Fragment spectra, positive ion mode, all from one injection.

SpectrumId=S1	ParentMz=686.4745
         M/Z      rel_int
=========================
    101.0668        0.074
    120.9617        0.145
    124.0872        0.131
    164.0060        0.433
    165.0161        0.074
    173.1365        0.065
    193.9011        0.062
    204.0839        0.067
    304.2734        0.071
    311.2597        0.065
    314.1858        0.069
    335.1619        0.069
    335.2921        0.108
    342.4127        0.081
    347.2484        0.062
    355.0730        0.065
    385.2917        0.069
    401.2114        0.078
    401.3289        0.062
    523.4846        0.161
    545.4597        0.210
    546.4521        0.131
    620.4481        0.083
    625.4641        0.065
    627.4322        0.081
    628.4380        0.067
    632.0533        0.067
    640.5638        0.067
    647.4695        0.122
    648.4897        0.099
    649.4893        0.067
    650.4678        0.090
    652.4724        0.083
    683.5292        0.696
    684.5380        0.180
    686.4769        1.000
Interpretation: Tentative composition C35H70NNaO8P+. A better scan would help confirm this. Retention 765 s.

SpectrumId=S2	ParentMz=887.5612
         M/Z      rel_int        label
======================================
    224.0921        0.068 C11H14NO4+
    317.1572        0.058 C16H21N4O3+
    321.1006        0.063 C22H13N2O+
    323.1761        0.063
    426.3800        0.092  C28H48N3+
    475.2181        0.053
    476.2153        0.068
    503.2470        0.075
    504.2156        0.075
    508.3393        0.061
    515.2350        0.085
    521.2443        0.165 C33H33N2O4+
    531.2444        0.082
    532.2277        0.077
    549.2483        0.293 C33H33N4O4+
    550.2588        0.123 C35H36NO5+
    552.3785        0.092
    559.2456        0.155
    560.2440        0.094 C36H34NO5+
    566.2406        0.068
    591.2506        0.303
    592.2724        0.257
    593.2341        0.087 C34H33N4O6+
    608.2650        0.399
    609.2679        0.915 C35H37N4O6+
    609.8397        0.068
    610.2764        0.475
    611.2419        0.063
    615.2530        0.063
    686.4982        0.063 C47H64N3O+
    753.4266        0.056
    861.5795        0.061
    883.2617        0.080
    883.6642        0.065
    885.3123        0.056
    887.5645        1.000 C55H75N4O6+ precursor
Interpretation: Tentative composition C55H75N4O6+. Likely class: Tetrapyrroles and derivatives. Confidence 0.58. Retention 833 s.
Ranked candidates for C55H74N4O6 [M+H]+: Bacteriochlorophyll B, CC=C1c2cc3[nH]c4c(c3C)C(=O)C(C(=O)OC)c4c3nc(cc4[nH]c(cc(n2)C1C)c(C(C)=O)c4C)C(C)C3CCC(=O)OCC=C(C)CCCC(C)CCCC(C)CCCC(C)C (0.17); C=Cc1c2[nH]c(c1C)C=C1NC(=C3c4[nH]c(c(C)c4C(=O)C3C(=O)OC)C=c3[nH]c(c(C=O)c3CC)=C2)C(CCC(=O)OCC=C(C)CCCC(C)CCCC(C)CCCC(C)C)C1C (0.05); none of these (0.78)

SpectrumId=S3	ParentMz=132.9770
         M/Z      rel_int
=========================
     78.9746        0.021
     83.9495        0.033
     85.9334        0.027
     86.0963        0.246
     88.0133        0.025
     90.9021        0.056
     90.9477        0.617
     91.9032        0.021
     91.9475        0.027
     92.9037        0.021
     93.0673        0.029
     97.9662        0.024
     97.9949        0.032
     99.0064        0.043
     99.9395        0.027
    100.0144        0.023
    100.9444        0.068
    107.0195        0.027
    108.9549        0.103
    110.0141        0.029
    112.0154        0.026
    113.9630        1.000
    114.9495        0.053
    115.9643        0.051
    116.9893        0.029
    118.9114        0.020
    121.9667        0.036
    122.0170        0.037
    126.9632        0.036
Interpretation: Reads as inorganic or metal-containing ion. Confidence 0.80. Retention 898 s.

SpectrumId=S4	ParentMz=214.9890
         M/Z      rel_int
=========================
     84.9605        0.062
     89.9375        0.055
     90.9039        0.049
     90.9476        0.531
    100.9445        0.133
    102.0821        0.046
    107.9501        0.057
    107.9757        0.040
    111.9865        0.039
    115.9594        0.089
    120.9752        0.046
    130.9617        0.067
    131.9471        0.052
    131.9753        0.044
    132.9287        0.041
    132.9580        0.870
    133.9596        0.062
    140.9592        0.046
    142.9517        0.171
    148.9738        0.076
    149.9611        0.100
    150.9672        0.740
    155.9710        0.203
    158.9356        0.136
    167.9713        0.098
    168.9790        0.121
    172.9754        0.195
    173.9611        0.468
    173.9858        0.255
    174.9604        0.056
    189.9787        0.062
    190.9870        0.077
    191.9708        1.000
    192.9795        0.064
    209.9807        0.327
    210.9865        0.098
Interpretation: Reads as inorganic or metal-containing ion. Confidence 0.80. Retention 899 s.

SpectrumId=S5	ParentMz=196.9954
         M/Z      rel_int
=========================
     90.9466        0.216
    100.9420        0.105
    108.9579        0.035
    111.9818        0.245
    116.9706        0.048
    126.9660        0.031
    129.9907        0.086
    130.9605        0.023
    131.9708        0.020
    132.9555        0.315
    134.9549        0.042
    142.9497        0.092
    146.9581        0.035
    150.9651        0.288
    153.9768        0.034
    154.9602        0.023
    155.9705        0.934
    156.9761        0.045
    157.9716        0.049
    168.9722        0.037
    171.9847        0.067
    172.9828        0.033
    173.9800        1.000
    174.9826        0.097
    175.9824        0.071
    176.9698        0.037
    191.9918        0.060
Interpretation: Reads as inorganic or metal-containing ion. Confidence 0.80. Retention 902 s.

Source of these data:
Organism: Mus musculus
Acquired on: maXis
Preparation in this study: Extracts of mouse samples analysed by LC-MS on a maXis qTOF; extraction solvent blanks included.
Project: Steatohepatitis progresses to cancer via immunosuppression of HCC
